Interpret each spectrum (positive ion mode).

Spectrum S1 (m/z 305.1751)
81.0701 306 C6H9+
95.0857 262 C7H11+
121.1013 254 C9H13+
159.1171 285 C12H15+
160.1205 395
177.1276 352 C12H17O+
178.1310 987
205.1223 334 C13H17O2+
210.1574 910
245.1537 361 C16H21O2+
256.1625 259
259.1693 269 C17H23O2+
287.1643 458 C18H23O3+
305.1746 999 precursor
Result: The ion is C18H25O4+. This scan alone may not settle the call. Estimated probability 0.98. RT 9.1 min.

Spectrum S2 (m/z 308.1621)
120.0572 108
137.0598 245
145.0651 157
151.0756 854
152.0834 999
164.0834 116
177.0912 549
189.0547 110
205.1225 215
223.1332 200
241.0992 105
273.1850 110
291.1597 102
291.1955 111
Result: By mass alone: 151.0756 C9H11O2+, 137.0598 C8H9O2+. Candidate ion formulas, none certain: C13H27NO5P+ (89% of fragment height). RT 9.3 min.

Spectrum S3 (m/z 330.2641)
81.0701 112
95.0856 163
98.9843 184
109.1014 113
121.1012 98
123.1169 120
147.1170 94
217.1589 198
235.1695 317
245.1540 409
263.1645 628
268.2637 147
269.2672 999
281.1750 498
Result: Tentative composition C18H36NO4+. Some main peaks are unassigned, so the spectrum may be mixed. RT 9.3 min.

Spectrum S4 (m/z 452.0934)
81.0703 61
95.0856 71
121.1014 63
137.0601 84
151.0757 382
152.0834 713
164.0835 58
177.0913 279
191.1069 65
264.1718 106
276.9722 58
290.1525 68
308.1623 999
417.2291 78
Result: By mass alone: 151.0757 C9H11O2+, 137.0601 C8H9O2+, 121.1014 C9H13+, 95.0856 C7H11+, 81.0703 C6H9+. RT 9.3 min.

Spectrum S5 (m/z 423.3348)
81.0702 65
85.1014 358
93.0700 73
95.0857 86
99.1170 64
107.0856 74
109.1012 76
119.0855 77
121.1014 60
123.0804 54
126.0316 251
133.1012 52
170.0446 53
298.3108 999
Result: By mass alone: 133.1012 C10H13+, 123.0804 C8H11O+, 121.1014 C9H13+, 119.0855 C9H11+, 109.1012 C8H13+, 107.0856 C8H11+, 99.1170 C7H15+, 95.0857 C7H11+, 93.0700 C7H9+, 85.1014 C6H13+, 81.0702 C6H9+. RT 9.4 min.

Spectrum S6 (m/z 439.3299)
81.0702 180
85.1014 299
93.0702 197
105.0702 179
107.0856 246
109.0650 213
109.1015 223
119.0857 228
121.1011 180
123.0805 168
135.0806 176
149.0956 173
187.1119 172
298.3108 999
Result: Mass differences fit C2H8NO4P to 298.3108. By mass alone: 135.0806 C9H11O+, 123.0805 C8H11O+, 121.1011 C9H13+, 119.0857 C9H11+, 109.1015 C8H13+, 109.0650 C7H9O+, 107.0856 C8H11+, 105.0702 C8H9+, 93.0702 C7H9+, 85.1014 C6H13+, 81.0702 C6H9+. RT 9.4 min.

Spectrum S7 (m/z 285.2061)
81.0701 374 C6H9+
93.0700 302 C7H9+
95.0856 376 C7H11+
109.1013 340 C8H13+
119.0857 350 C9H11+
121.1013 314 C9H13+
133.1013 336 C10H13+
175.1484 284 C13H19+
189.1639 257 C14H21+
221.1539 587 C14H21O2+
229.0862 893
235.1695 339 C15H23O2+
249.1852 363 C16H25O2+
253.1800 999 C15H25O3+
Result: Likely formula C16H28O4 ([M+H]+, ion C16H29O4+). Estimated probability 0.88. RT 9.5 min.

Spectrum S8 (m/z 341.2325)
81.0702 440 C6H9+
93.0701 345 C7H9+
95.0857 631 C7H11+
107.0856 397 C8H11+
109.1015 372 C8H13+
119.0858 409 C9H11+
121.1013 433 C9H13+
131.0856 310 C10H11+
133.1013 371 C10H13+
135.1170 350 C10H15+
145.1014 341 C11H13+
173.0965 388 C12H13O+
291.1962 999 C18H27O3+
305.2117 314 C19H29O3+
Result: Tentative composition C19H33O5+. Estimated probability 0.87. RT 9.6 min.

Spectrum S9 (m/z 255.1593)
81.0701 290 C6H9+
83.0494 220 C5H7O+
95.0857 199 C7H11+
107.0856 214 C8H11+
111.0442 763 C6H7O2+
145.1014 196 C11H13+
149.1327 291 C11H17+
159.1170 229 C12H15+
167.1433 999 C11H19O+
177.1276 257 C12H17O+
195.1381 505 C12H19O2+
205.1226 342 C13H17O2+
223.1331 531 C13H19O3+
241.1437 801 C13H21O4+
Result: Likely formula C14H22O4 ([M+H]+, ion C14H23O4+). Estimated probability 0.81. RT 9.6 min.

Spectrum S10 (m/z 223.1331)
79.0545 209 C6H7+
81.0701 689 C6H9+
83.0494 329 C5H7O+
93.0700 351 C7H9+
95.0856 709 C7H11+
107.0856 471 C8H11+
109.1013 213 C8H13+
111.0442 509 C6H7O2+
131.0857 430 C10H11+
145.1013 198 C11H13+
149.1327 452 C11H17+
167.1433 314 C11H19O+
173.1327 999
191.1432 420
Result: The ion is C13H19O3+. Estimated probability 1.00. RT 9.6 min.

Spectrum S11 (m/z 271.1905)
81.0701 47 C6H9+
95.0856 60 C7H11+
119.0856 97 C9H11+
123.0805 86 C8H11O+
133.1012 71 C10H13+
137.0962 55 C9H13O+
175.1482 310 C13H19+
185.1326 136 C14H17+
193.1588 219 C13H21O+
203.1431 160 C14H19O+
221.1538 999 C14H21O2+
239.1643 123 C14H23O3+
253.1801 96 C15H25O3+
257.1748 182 C14H25O4+
Result: Tentatively the lipid FA 14:2;O2 methyl ester (C15H26O4, [M+H]+). Estimated probability 0.53. RT 9.7 min.

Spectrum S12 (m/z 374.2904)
81.0700 263 C6H9+
95.0856 276 C7H11+
247.1693 285
257.1538 218
265.1799 258
275.1642 995
279.1968 277
293.1749 682
303.2316 337 C20H31O2+
307.1907 999
321.2426 924 C20H33O3+
339.2154 264
339.2539 310 C20H35O4+
357.2061 318
Result: Likely formula C20H36O5 ([M+NH4]+, ion C20H40NO5+). Estimated probability 0.80. RT 9.7 min.

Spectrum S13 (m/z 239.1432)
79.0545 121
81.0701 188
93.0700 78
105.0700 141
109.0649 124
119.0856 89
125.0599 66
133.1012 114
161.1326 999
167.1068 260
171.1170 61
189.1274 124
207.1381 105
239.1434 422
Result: Tentative composition C17H19O+. RT 9.8 min.

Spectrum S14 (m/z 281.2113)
81.0701 255 C6H9+
93.0700 323 C7H9+
95.0857 274 C7H11+
107.0857 245 C8H11+
121.1013 389 C9H13+
133.1013 223 C10H13+
135.1169 266 C10H15+
147.1170 201 C11H15+
161.1327 204 C12H17+
179.1431 186 C12H19O+
207.1379 269 C13H19O2+
221.1530 254 C14H21O2+
249.1488 999
263.2009 316 C17H27O2+
Result: The ion is C17H29O3+. Estimated probability 1.00. RT 9.9 min.

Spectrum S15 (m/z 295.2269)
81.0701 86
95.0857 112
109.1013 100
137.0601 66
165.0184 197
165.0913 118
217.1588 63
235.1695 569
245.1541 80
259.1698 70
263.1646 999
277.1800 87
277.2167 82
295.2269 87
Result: The ion is C18H31O3+. Some main peaks are unassigned, so the spectrum may be mixed. RT 9.9 min.

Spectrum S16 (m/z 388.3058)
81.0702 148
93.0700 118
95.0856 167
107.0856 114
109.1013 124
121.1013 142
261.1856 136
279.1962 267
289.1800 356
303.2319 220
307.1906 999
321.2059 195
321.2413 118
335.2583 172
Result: Tentative composition C21H42NO5+. This scan alone may not settle the call. Some main peaks are unassigned, so the spectrum may be mixed. RT 10.0 min.

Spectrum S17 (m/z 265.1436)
81.0701 177 C6H9+
95.0856 225 C7H11+
101.0599 548 C5H9O2+
107.0858 112 C8H11+
109.1012 154 C8H13+
121.1015 132 C9H13+
129.0547 739 C6H9O3+
163.0756 171 C10H11O2+
187.1480 112 C14H19+
191.1430 148 C13H19O+
205.1226 734 C13H17O2+
205.1590 376
233.1174 869 C14H17O3+
233.1539 999
Result: Likely formula C15H20O4 ([M+H]+, ion C15H21O4+). Estimated probability 0.99. RT 10.0 min.

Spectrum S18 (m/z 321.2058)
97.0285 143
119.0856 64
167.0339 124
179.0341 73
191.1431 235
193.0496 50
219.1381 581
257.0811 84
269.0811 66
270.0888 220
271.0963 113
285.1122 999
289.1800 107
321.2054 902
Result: The ion is C19H29O4+. RT 10.1 min.

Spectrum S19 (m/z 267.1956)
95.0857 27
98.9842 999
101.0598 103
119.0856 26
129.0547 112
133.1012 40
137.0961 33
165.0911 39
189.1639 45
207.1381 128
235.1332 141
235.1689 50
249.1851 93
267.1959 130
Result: The ion is C16H27O3+. Possibly formed in the source. Some main peaks are unassigned, so the spectrum may be mixed. RT 10.1 min.

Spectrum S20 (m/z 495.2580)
81.0702 147 C6H9+
85.0650 120
93.0700 119 C7H9+
95.0855 147 C7H11+
105.0699 114 C8H9+
107.0857 145 C8H11+
109.1013 99 C8H13+
121.1012 103 C9H13+
133.1011 101 C10H13+
149.0964 102
166.0686 397 C9H12NS+
227.0641 999 C13H11N2S+
269.1112 670 C16H17N2S+
328.1815 126 C22H22N3+
Result: Tentative composition C31H35N4S+. Estimated probability 0.75. RT 10.2 min.

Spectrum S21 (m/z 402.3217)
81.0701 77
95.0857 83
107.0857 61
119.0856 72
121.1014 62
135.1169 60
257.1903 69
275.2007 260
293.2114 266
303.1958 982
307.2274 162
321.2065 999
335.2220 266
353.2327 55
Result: Tentative composition C22H44NO5+. This ion alone may not settle the call. Some main peaks are unassigned, so the spectrum may be mixed. RT 10.2 min.

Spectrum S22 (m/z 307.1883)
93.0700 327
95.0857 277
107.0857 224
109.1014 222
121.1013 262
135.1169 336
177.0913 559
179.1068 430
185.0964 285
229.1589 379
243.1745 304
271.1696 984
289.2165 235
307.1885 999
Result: By mass alone: 135.1169 C10H15+, 121.1013 C9H13+, 109.1014 C8H13+, 107.0857 C8H11+, 95.0857 C7H11+, 93.0700 C7H9+. RT 10.2 min.

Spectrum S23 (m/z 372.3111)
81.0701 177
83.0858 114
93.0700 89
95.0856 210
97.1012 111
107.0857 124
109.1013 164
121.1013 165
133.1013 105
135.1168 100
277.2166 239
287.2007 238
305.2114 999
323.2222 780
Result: Likely formula C21H38O4 ([M+NH4]+, ion C21H42NO4+). Some main peaks are unassigned, so the spectrum may be mixed. RT 10.3 min.

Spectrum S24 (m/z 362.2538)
111.0805 465 C7H11O+
121.1012 255 C9H13+
125.0598 291 C7H9O2+
129.0910 520 C7H13O2+
133.1013 278 C10H13+
139.1118 304 C9H15O+
143.0704 999 C7H11O3+
143.1068 283 C8H15O2+
157.0865 268 C8H13O3+
161.0809 540 C7H13O4+
175.0968 278 C8H15O4+
179.1066 306 C11H15O2+
263.2009 320 C17H27O2+
295.1684 266
Result: Likely formula C18H32O6 ([M+NH4]+, ion C18H36NO6+). Estimated probability 0.85. RT 10.3 min.

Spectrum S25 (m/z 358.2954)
81.0701 663 C6H9+
93.0701 675 C7H9+
95.0856 781 C7H11+
107.0856 538 C8H11+
109.1012 581 C8H13+
121.0650 779 C8H9O+
121.1012 584 C9H13+
122.0682 559
135.1169 661 C10H15+
228.1314 756
229.1339 999
259.1699 627
281.2115 643 C17H29O3+
291.2327 659 C19H31O2+
Result: Likely formula C20H36O4 ([M+NH4]+, ion C20H40NO4+). This scan alone may not settle the call. Estimated probability 0.91. RT 10.3 min.

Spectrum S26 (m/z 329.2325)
81.0701 261 C6H9+
95.0857 321 C7H11+
101.0599 999 C5H9O2+
109.1014 200 C8H13+
111.0440 267 C6H7O2+
121.1012 229 C9H13+
129.0547 917 C6H9O3+
209.1901 370 C14H25O+
237.1850 245 C15H25O2+
265.1799 583 C16H25O3+
269.1304 822
283.1905 935 C16H27O4+
297.1243 659
297.1813 307
Result: Likely formula C18H32O5 ([M+H]+, ion C18H33O5+). Estimated probability 0.83. RT 10.5 min.

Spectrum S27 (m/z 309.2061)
81.0701 59 C6H9+
85.0286 85 C4H5O2+
85.0650 42 C5H9O+
95.0857 65 C7H11+
107.0857 40
109.1012 43 C8H13+
121.1013 63 C9H13+
133.1013 51 C10H13+
193.1225 999 C12H17O2+
209.1169 40
221.1205 46
221.1538 351 C14H21O2+
277.1804 336 C17H25O3+
277.2160 66
Result: Likely formula C18H28O4 ([M+H]+, ion C18H29O4+). Estimated probability 0.81. RT 10.5 min.

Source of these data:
Source given for the study: Ocean Environmental Samples
Instrument: Q Exactive
Method: Q Exactive LC-MS
Study: 220420 PlumesBlooms EnvMetabOrbi
Tags: Ocean
